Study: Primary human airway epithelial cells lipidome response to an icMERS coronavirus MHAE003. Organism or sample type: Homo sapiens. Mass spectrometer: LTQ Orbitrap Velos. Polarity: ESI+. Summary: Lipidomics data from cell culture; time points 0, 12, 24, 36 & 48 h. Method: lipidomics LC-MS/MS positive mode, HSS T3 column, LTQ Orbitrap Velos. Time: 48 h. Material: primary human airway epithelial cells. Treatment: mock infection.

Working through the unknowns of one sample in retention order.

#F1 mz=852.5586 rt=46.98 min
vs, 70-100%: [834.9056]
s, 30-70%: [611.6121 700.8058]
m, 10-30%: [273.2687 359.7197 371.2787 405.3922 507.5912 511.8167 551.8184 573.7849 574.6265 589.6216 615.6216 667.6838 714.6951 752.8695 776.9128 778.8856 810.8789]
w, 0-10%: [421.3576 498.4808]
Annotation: Best ion formula, uncertain: C43H83NO13P+. Another ion of the same compound would help confirm this. Some main peaks are unassigned, so the spectrum may be mixed.

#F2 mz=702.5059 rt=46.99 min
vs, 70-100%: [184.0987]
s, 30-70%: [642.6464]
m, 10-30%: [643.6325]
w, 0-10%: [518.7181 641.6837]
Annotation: Best ion formula, uncertain: C38H73NO8P+. A better scan would help confirm this.

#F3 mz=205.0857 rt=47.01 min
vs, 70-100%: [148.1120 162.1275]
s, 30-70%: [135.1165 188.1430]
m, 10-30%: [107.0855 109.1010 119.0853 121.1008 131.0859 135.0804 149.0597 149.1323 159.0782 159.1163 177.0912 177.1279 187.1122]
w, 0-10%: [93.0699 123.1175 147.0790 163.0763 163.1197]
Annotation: Best ion formula, uncertain: C12H13O3+. A better scan would help confirm this.

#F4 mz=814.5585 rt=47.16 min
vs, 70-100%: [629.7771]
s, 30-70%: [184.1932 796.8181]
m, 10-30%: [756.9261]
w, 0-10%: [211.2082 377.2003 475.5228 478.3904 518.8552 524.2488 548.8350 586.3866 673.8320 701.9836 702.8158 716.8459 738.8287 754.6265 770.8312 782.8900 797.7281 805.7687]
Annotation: Best ion formula, uncertain: C44H81NO10P+. Some main peaks are unassigned, so the spectrum may be mixed.

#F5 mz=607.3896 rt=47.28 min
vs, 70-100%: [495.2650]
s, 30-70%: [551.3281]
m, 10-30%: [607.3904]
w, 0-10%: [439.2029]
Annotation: Best ion formula, uncertain: C38H56O4P+.
Chance of each structure for C38H55O4P [M+H]+: CC(C)(C)c1ccc(OP(=O)(Oc2ccc(C(C)(C)C)cc2C(C)(C)C)Oc2ccc(C(C)(C)C)cc2C(C)(C)C)cc1 (in silico) (0.14); other (0.86)
Peak formulas, by exact mass: 439.2029 C26H32O4P+; 495.2650 C30H40O4P+; 551.3281 C34H48O4P+; 607.3904 C38H56O4P+ precursor

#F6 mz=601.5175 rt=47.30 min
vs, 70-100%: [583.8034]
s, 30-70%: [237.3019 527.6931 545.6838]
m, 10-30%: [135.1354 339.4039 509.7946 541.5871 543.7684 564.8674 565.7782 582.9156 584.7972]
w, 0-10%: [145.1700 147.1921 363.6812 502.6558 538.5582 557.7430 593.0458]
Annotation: Best ion formula, uncertain: C39H69O4+. A better scan would help confirm this.

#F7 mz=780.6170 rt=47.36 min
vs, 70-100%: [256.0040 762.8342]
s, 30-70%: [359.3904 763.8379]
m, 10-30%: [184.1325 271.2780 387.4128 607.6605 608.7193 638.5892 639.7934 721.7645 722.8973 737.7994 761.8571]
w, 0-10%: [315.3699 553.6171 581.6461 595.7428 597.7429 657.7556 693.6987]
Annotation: Best ion formula, uncertain: C42H86NO11+. A better scan would help confirm this. Some main peaks are unassigned, so the spectrum may be mixed.

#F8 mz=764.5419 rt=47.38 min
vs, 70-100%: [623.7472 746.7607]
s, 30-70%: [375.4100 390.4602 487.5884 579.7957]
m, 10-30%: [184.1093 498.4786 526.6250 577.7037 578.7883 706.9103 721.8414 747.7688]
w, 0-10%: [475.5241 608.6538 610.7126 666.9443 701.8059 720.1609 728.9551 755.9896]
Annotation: Best ion formula, uncertain: C40H79NO10P+. Some main peaks are unassigned, so the spectrum may be mixed.

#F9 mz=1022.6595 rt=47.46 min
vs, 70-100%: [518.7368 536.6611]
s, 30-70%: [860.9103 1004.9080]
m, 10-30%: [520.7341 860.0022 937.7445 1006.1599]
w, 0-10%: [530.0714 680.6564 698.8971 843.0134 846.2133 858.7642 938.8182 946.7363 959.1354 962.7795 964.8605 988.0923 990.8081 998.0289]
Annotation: Best ion formula, uncertain: C52H96NO18+. A better scan would help confirm this.

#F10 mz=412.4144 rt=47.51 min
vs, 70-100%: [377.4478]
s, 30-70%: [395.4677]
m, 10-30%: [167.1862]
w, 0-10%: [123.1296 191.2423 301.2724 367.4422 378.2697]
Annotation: Best ion formula, uncertain: C26H54NO2+. Some main peaks are unassigned, so the spectrum may be mixed.

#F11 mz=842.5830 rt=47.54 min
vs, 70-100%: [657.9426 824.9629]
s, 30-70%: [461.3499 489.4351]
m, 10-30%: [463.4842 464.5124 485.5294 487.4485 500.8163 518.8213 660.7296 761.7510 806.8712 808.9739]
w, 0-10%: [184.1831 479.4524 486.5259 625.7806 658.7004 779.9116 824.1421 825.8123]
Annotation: Best ion formula, uncertain: C46H85NO10P+. A better scan would help confirm this. Some main peaks are unassigned, so the spectrum may be mixed.

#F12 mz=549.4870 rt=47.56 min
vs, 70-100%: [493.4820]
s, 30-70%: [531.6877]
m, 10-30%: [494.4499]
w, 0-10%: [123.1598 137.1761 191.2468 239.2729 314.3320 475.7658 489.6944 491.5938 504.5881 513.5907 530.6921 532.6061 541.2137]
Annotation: Best ion formula, uncertain: C35H65O4+. A better scan would help confirm this.

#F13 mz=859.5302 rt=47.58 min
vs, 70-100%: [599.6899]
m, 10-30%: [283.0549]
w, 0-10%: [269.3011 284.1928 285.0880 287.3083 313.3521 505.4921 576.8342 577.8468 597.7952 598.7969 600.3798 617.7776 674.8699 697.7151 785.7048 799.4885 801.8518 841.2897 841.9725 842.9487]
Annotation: Best ion formula, uncertain: C50H76NaO10+. Some main peaks are unassigned, so the spectrum may be mixed.

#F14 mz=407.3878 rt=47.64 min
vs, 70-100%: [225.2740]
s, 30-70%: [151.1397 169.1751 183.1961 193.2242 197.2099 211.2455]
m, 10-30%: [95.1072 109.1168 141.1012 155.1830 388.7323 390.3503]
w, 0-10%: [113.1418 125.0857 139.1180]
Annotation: Ion formula C27H51O2+; adduct and structure open. A better scan would help confirm this. Some main peaks are unassigned, so the spectrum may be mixed.

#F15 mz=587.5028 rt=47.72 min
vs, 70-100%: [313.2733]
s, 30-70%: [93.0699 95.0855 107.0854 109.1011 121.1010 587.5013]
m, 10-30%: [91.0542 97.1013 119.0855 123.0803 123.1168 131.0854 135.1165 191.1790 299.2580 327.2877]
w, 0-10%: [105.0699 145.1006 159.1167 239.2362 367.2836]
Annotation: Best ion formula, uncertain: C38H67O4+.
Peak formulas, by exact mass: 91.0542 C7H7+; 93.0699 C7H9+; 95.0855 C7H11+; 97.1013 C7H13+; 105.0699 C8H9+; 107.0854 C8H11+; 109.1011 C8H13+; 119.0855 C9H11+; 121.1010 C9H13+; 123.0803 C8H11O+; 123.1168 C9H15+; 131.0854 C10H11+; 135.1165 C10H15+; 145.1006 C11H13+; 159.1167 C12H15+; 191.1790 C14H23+; 239.2362 C16H31O+; 299.2580 C18H35O3+; 313.2733 C19H37O3+; 327.2877 C20H39O3+; 367.2836 C22H39O4+; 587.5013 C38H67O4+ precursor
